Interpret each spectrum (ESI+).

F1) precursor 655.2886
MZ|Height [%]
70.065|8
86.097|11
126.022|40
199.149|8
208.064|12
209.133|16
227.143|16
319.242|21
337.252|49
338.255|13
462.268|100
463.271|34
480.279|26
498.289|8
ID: Ion C28H51N2O11S2+, likely [M+NH4]+ of C28H47NO11S2; structure open. Eluted at 191 s.
Fragment ions: 227.143 C16H19O+; 208.064 C7H14NO4S+; 199.149 C15H19+; 126.022 C2H8NO3S+; 86.097 C5H12N+; 70.065 C4H8N+

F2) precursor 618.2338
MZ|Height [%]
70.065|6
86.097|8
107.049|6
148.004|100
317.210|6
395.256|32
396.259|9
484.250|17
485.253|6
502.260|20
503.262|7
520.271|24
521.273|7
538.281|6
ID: [M+Na]+ of C26H45NO10S2; a weak lead is 3-Sulfocholyltaurine, CC(CCC(=O)NCCS(=O)(=O)O)C1CCC2C3C(O)CC4CC(OS(=O)(=O)O)CCC4(C)C3CC(O)C12C or something close to it. A better scan would help confirm this. Eluted at 196 s.
Fragment ions: 538.281 C26H45NNaO7S+ (SO3 lost); 520.271 C26H43NNaO6S+ (H2O4S lost); 107.049 C7H7O+; 86.097 C5H12N+; 70.065 C4H8N+
Possible structures for C26H45NO10S2 [M+Na]+ (probability): 3-Sulfocholyltaurine, CC(CCC(=O)NCCS(=O)(=O)O)C1CCC2C3C(O)CC4CC(OS(=O)(=O)O)CCC4(C)C3CC(O)C12C: 0.11; CC(CCC(=O)NCCS(=O)(=O)O)C1CCC2C3C(OS(=O)(=O)O)CC4CC(O)CCC4(C)C3CC(O)C12C: 0.07; CC(CCC(=O)NCCS(=O)(=O)O)C1CCC2C3C(OS(=O)(=O)O)C(O)C4CC(O)CCC4(C)C3CCC12C: 0.06; not listed: 0.76

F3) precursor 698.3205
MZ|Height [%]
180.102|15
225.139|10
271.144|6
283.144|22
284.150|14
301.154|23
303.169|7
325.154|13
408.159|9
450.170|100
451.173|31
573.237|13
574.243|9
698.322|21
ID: Ion C35H48N5O8S+, likely [M+H]+ of C35H47N5O8S; structure open. Likely class: Tetrapyrroles and derivatives. Eluted at 195 s.
Fragment ions: 698.322 C35H48N5O8S+ precursor; 573.237 C28H37N4O7S+; 408.159 C19H26N3O5S+; 303.169 C17H23N2O3+; 180.102 C10H14NO2+

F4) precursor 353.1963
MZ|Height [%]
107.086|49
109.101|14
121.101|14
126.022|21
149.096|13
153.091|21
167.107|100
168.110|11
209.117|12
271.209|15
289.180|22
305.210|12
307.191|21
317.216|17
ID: Ion C19H29O6+, likely [M+H]+ of C19H28O6; structure open. Eluted at 196 s.
Fragment ions: 307.191 C18H27O4+ (CH2O2 lost); 289.180 C18H25O3+ (CH2O2 + H2O lost); 209.117 C12H17O3+; 167.107 C10H15O2+; 153.091 C9H13O2+; 149.096 C10H13O+; 121.101 C9H13+; 109.101 C8H13+; 107.086 C8H11+

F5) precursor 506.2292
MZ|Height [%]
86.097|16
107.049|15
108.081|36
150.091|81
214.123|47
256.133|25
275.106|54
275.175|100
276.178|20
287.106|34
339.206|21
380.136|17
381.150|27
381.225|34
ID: By mass alone: 108.081 C7H10N+, 86.097 C5H12N+. Formula: undetermined. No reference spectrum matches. Eluted at 196 s.

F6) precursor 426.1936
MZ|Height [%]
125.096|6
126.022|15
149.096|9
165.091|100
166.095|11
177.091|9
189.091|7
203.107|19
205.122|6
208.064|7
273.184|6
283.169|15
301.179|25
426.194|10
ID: Ion C21H32NO6S+, likely [M+H]+ of C21H31NO6S; structure open. Eluted at 203 s.
Fragment ions: 426.194 C21H32NO6S+ precursor; 301.179 C19H25O3+; 283.169 C19H23O2+; 273.184 C18H25O2+; 208.064 C7H14NO4S+; 205.122 C13H17O2+; 203.107 C13H15O2+; 189.091 C12H13O2+; 177.091 C11H13O2+; 165.091 C10H13O2+; 149.096 C10H13O+; 126.022 C2H8NO3S+; 125.096 C8H13O+

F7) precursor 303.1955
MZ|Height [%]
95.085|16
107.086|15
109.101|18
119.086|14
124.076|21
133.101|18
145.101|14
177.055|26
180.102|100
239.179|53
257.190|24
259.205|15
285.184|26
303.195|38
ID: Ion formula C19H27O3+; adduct and structure open. Eluted at 201 s.
Fragment ions: 303.195 C19H27O3+ precursor; 285.184 C19H25O2+ (H2O lost); 259.205 C18H27O+ (CO2 lost); 257.190 C18H25O+ (CH2O2 lost); 239.179 C18H23+ (CH2O2 + H2O lost); 177.055 C10H9O3+; 145.101 C11H13+; 133.101 C10H13+; 119.086 C9H11+; 109.101 C8H13+; 107.086 C8H11+; 95.085 C7H11+

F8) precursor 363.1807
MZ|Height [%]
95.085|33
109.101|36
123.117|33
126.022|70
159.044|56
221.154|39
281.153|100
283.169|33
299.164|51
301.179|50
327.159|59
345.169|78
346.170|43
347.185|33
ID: Ion C20H27O6+, likely [M+H]+ of C20H26O6; structure open. Eluted at 204 s.
Fragment ions: 345.169 C20H25O5+ (H2O lost); 327.159 C20H23O4+ (2 H2O lost); 301.179 C19H25O3+ (CH2O3 lost); 299.164 C19H23O3+ (CH2O2 + H2O lost); 283.169 C19H23O2+ (CH4O4 lost); 281.153 C19H21O2+ (CH6O4 lost); 221.154 C14H21O2+; 159.044 C10H7O2+; 123.117 C9H15+; 109.101 C8H13+; 95.085 C7H11+
Possible structures for C20H26O6 [M+H]+ (probability): Nodosin, C=C1C(=O)C23CC1CC(O)C2C12COC(O)C1C(C)(C)CCC2OC3=O: 0.18; not listed: 0.82

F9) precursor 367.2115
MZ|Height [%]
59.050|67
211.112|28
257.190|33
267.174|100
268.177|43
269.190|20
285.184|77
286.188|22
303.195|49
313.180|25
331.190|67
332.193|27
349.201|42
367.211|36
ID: Precursor loses H2O to 349.201, 2 H2O to 331.190, 3 H2O to 313.180, CH2O2 + H2O to 303.195. By mass alone: 59.050 C3H7O+. Formula candidates: C21H27N4O2+ (82% of fragment height). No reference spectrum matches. Eluted at 197 s.

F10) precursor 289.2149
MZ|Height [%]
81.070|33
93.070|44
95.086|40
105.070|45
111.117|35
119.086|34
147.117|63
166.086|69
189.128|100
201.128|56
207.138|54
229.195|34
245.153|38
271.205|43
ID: Precursor loses H2O to 271.205, C2H4O2 to 229.195. By mass alone: 147.117 C11H15+, 119.086 C9H11+, 111.117 C8H15+, 105.070 C8H9+, 95.086 C7H11+, 93.070 C7H9+, 81.070 C6H9+. Formula: undetermined. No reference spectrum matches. Eluted at 200 s.

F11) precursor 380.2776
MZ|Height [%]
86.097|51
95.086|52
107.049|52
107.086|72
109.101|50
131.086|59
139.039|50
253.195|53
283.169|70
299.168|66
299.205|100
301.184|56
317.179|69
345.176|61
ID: Ion formula probably C22H38NO4+. A better scan would help confirm this. Some main peaks are unassigned, so the spectrum may be mixed. Eluted at 197 s.

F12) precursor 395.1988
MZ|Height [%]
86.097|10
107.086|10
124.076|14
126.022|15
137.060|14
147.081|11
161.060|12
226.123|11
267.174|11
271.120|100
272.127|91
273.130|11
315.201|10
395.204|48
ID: Ion formula probably C23H27N2O4+. Eluted at 194 s.
Fragment ions: 272.127 C16H18NO3+; 267.174 C19H23O+; 226.123 C15H16NO+; 161.060 C10H9O2+; 147.081 C10H11O+; 137.060 C8H9O2+; 124.076 C7H10NO+; 107.086 C8H11+; 86.097 C5H12N+

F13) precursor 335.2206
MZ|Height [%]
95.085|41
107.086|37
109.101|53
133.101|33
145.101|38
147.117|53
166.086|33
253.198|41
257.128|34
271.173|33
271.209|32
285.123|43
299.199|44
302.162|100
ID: Ion C20H31O4+, likely [M+H]+ of C20H30O4; structure open. Eluted at 189 s.
Fragment ions: 299.199 C20H27O2+ (2 H2O lost); 147.117 C11H15+; 145.101 C11H13+; 133.101 C10H13+; 109.101 C8H13+; 107.086 C8H11+; 95.085 C7H11+

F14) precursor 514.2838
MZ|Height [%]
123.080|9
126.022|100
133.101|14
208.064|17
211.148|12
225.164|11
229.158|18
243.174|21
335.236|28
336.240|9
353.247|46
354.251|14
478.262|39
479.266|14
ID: Ion formula C26H44NO7S+; adduct and structure open. A better scan would help confirm this. Eluted at 199 s.
Fragment ions: 478.262 C26H40NO5S+ (2 H2O lost); 353.247 C24H33O2+; 335.236 C24H31O+; 243.174 C17H23O+; 229.158 C16H21O+; 225.164 C17H21+; 211.148 C16H19+; 208.064 C7H14NO4S+; 133.101 C10H13+; 126.022 C2H8NO3S+; 123.080 C8H11O+

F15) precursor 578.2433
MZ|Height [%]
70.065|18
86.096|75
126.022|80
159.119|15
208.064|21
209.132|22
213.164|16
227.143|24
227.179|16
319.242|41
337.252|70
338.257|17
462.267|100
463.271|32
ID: [M+H-H2O]+ of C26H45NO10S2; a weak lead is 3-Sulfocholyltaurine, CC(CCC(=O)NCCS(=O)(=O)O)C1CCC2C3C(O)CC4CC(OS(=O)(=O)O)CCC4(C)C3CC(O)C12C or something close to it. Eluted at 203 s.
Fragment ions: 337.252 C24H33O+; 319.242 C24H31+; 227.179 C17H23+; 227.143 C16H19O+; 213.164 C16H21+; 209.132 C16H17+; 208.064 C7H14NO4S+; 159.119 C9H19S+; 126.022 C2H8NO3S+; 86.096 C5H12N+; 70.065 C4H8N+
Possible structures (probability): 3-Sulfocholyltaurine, CC(CCC(=O)NCCS(=O)(=O)O)C1CCC2C3C(O)CC4CC(OS(=O)(=O)O)CCC4(C)C3CC(O)C12C as [M+H-H2O]+: 0.20; CC(CCC(=O)NCCS(=O)(=O)O)C1CCC2C3C(OS(=O)(=O)O)CC4CC(O)CCC4(C)C3CC(O)C12C as [M+H-H2O]+: 0.07; CC(CCC(=O)NCCS(=O)(=O)O)C1CCC2C3C(O)C=C4CC(OS(=O)(=O)O)CCC4(C)C3CCC12C as [M+H]+: 0.06; not listed: 0.67

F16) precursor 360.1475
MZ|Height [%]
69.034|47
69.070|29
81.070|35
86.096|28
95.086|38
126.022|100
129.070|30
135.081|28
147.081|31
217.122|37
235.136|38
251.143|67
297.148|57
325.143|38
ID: Formula candidates: C19H23ClN3O2+ (86% of fragment height). The first would be C19H22ClN3O2 as [M+H]+. Assuming C19H23ClN3O2+: fragment formulas: 251.143 C18H19O+, 217.122 C14H17O2+, 147.081 C10H11O+, 135.081 C9H11O+, 129.070 C10H9+, 95.086 C7H11+, 86.096 C5H12N+, 81.070 C6H9+, 69.070 C5H9+, 69.034 C4H5O+. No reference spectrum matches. Eluted at 192 s.

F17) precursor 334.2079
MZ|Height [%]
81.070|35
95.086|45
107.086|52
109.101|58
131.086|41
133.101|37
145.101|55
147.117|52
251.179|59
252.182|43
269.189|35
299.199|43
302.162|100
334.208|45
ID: Ion formula probably C20H29O4+. What was isolated is the M+1 isotope of that ion. Eluted at 190 s.

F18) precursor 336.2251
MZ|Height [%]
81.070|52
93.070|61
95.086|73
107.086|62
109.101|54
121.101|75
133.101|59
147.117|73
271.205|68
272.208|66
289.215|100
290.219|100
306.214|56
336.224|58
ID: Ion formula C20H31O4+; adduct and structure open. What was isolated is the M+1 isotope of that ion. Eluted at 202 s.

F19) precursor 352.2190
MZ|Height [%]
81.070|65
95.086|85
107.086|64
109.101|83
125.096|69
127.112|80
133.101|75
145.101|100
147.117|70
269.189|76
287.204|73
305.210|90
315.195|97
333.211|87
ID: Ion formula probably C20H31O5+. What was isolated is the M+1 isotope of that ion. Eluted at 192 s.

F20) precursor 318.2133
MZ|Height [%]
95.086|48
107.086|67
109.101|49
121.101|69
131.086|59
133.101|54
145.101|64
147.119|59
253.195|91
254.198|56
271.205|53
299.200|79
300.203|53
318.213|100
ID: Ion formula C20H29O3+; adduct and structure open. What was isolated is the M+1 isotope of that ion. Eluted at 205 s.

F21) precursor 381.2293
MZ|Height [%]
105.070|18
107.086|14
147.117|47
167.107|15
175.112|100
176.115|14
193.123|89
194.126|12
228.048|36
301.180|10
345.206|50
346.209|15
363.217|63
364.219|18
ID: Ion C21H33O6+, likely [M+H]+ of C21H32O6; structure open. Eluted at 190 s.
Fragment ions: 363.217 C21H31O5+ (H2O lost); 345.206 C21H29O4+ (2 H2O lost); 301.180 C19H25O3+ (C2H8O3 lost); 193.123 C12H17O2+; 175.112 C12H15O+; 167.107 C10H15O2+; 147.117 C11H15+; 107.086 C8H11+; 105.070 C8H9+

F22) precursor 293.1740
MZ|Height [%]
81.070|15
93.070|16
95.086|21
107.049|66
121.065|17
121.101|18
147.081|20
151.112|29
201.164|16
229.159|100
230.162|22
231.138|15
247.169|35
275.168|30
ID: Precursor loses CH2O2 to 247.169, CH2O2 + H2O to 229.159. Formula candidates: C17H25O4+ (85% of fragment height). The first would be C17H24O4 as [M+H]+. Assuming C17H25O4+: fragments: 247.169 C16H23O2+, 231.138 C15H19O2+, 229.159 C16H21O+, 201.164 C15H21+, 151.112 C10H15O+, 147.081 C10H11O+, 121.101 C9H13+, 121.065 C8H9O+, 107.049 C7H7O+, 95.086 C7H11+, 93.070 C7H9+, 81.070 C6H9+. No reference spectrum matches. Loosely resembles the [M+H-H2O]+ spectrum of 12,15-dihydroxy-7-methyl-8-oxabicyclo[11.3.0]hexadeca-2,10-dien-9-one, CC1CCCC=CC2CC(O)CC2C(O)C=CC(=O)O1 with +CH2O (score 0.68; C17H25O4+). Eluted at 200 s.

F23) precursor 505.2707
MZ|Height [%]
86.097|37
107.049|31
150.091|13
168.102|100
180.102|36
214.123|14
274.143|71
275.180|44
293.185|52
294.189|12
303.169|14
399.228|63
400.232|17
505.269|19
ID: Ion formula probably C30H37N2O5+. A better scan would help confirm this. Eluted at 201 s.
Fragment ions: 505.269 C30H37N2O5+ precursor; 399.228 C23H31N2O4+; 303.169 C17H23N2O3+; 293.185 C16H25N2O3+; 275.180 C21H23+; 274.143 C16H20NO3+; 214.123 C14H16NO+; 180.102 C10H14NO2+; 168.102 C9H14NO2+; 150.091 C9H12NO+; 107.049 C7H7O+; 86.097 C5H12N+

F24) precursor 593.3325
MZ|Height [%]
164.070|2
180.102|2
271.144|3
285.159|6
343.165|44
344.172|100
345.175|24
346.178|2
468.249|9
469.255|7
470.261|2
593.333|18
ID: Ion C33H45N4O6+, likely [M+H]+ of C33H44N4O6; structure open. Eluted at 201 s.
Fragment ions: 593.333 C33H45N4O6+ precursor; 469.255 C28H37O6+; 468.249 C26H34N3O5+; 343.165 C19H23N2O4+; 285.159 C17H21N2O2+
Possible structures for C33H44N4O6 [M+H]+ (probability): CCC1=C(C)C(Cc2[nH]c(C=C3N=C(CC4NC(=O)C(C)C4CC)C(C)=C3CCC(=O)O)c(CCC(=O)O)c2C)NC1=O (in silico): 0.16; not listed: 0.84

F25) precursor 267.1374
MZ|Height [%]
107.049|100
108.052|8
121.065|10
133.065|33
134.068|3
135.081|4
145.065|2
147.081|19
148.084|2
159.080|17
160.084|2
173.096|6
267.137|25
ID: Ion C18H19O2+, likely [M+H]+ of C18H18O2; structure open. Eluted at 194 s.
Fragment ions: 267.137 C18H19O2+ precursor; 173.096 C12H13O+ (C6H6O lost); 159.080 C11H11O+; 147.081 C10H11O+; 133.065 C9H9O+; 121.065 C8H9O+; 107.049 C7H7O+
Possible structures for C18H18O2 [M+H]+ (probability): 4b,5,6,10b,11,12-hexahydrochrysene-2,8-diol, Oc1ccc2c(c1)CCC1c3ccc(O)cc3CCC21: 0.08; Oc1ccc2c(c1)CCC1(C2)Cc2ccc(O)cc2C1: 0.05; Oc1ccc2c(c1)CC1(CC2)Cc2ccc(O)cc2C1: 0.04; not listed: 0.83

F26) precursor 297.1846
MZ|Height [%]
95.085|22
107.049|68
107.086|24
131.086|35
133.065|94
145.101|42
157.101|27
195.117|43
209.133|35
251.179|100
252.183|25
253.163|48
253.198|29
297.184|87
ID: Ion formula C20H25O2+; adduct and structure open. A better scan would help confirm this. Eluted at 191 s.
Fragment ions: 297.184 C20H25O2+ precursor; 251.179 C19H23+ (CH2O2 lost); 209.133 C16H17+ (C4H8O2 lost); 195.117 C15H15+; 157.101 C12H13+; 145.101 C11H13+; 133.065 C9H9O+; 131.086 C10H11+; 107.086 C8H11+; 107.049 C7H7O+; 95.085 C7H11+

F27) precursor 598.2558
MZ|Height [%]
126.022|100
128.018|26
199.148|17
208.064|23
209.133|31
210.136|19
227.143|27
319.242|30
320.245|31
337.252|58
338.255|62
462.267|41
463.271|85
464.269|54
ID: Formula: undetermined. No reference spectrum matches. Eluted at 190 s.

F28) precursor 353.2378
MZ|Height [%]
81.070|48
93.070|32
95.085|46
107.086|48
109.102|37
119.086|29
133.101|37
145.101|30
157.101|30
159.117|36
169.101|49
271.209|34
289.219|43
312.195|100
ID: By mass alone: 159.117 C12H15+, 145.101 C11H13+, 133.101 C10H13+, 119.086 C9H11+, 109.102 C8H13+, 107.086 C8H11+, 95.085 C7H11+, 93.070 C7H9+, 81.070 C6H9+. Formula: undetermined. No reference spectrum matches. Eluted at 206 s.

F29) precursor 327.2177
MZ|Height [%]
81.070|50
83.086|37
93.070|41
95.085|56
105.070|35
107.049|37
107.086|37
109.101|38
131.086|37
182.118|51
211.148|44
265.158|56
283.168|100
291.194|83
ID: Ion C18H31O5+, likely [M+H]+ of C18H30O5; structure open. Eluted at 192 s.
Fragment ions: 291.194 C18H27O3+ (2 H2O lost); 211.148 C16H19+; 131.086 C10H11+; 109.101 C8H13+; 107.086 C8H11+; 107.049 C7H7O+; 105.070 C8H9+; 95.085 C7H11+; 93.070 C7H9+; 83.086 C6H11+; 81.070 C6H9+

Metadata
Species: Mus musculus
Instrument: Q-Exactive
Preparation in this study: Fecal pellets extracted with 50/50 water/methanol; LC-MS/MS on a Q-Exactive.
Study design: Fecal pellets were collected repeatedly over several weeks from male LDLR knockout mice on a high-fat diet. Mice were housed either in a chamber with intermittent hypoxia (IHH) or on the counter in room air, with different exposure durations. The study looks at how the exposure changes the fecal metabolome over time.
Sample: extract: 50/50 water/methanol; material: feces; treatment: intermittent hypoxia (IHH); setting: In chamber; genotype: LDLR knockout; dose: 8 weeks; latitude and longitude as deposited: 32.84 N, 117.26 W; medium: high-fat diet; time: collection 15; cage: 2
Dataset: Mouse Fecal Metabolites
